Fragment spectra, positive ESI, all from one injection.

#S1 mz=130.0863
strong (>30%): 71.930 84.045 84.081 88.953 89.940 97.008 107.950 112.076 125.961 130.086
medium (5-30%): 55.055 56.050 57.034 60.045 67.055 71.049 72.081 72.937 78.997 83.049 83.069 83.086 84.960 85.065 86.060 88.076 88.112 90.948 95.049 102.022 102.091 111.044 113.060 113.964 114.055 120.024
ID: C6H12NO2+; most likely C6H11NO2 as [M+H]+. No structure assigned. Much of the strong signal is not assigned to this ion. Observed at 9.0 min.

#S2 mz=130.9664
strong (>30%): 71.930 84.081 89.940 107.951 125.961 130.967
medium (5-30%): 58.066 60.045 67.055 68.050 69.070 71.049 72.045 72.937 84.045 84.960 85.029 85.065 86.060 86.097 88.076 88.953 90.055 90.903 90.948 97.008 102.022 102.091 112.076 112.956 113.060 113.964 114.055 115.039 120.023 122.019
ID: Reads as iron adduct ion (FeC2H5NO2+). Observed at 9.0 min.

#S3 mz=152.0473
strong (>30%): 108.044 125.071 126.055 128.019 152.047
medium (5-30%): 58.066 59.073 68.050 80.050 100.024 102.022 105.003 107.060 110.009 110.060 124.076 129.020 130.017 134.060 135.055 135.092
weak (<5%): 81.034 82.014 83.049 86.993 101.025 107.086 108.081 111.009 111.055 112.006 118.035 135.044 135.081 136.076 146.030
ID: Composition C6H11KNO+; not identified further. This ion alone may not settle the call. Much of the strong signal is not assigned to this ion. Observed at 9.0 min.

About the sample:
Acquired on: Q Exactive
Study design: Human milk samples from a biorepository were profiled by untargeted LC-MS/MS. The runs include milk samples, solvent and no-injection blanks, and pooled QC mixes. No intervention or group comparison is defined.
Run type: blank
Method: no injection blank
